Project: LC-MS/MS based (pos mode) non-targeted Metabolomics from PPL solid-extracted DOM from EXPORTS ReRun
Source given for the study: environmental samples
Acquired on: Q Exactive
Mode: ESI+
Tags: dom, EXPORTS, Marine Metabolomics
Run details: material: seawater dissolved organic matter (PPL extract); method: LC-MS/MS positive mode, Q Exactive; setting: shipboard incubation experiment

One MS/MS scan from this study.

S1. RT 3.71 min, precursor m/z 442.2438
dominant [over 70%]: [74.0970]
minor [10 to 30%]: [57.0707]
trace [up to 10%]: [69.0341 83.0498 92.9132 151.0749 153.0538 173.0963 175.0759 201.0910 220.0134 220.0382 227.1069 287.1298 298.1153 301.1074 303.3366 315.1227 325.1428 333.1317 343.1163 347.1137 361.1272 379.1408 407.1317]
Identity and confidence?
Best ion formula, uncertain: C22H36NO8+.
Peak assignments: 57.0707 C4H9+
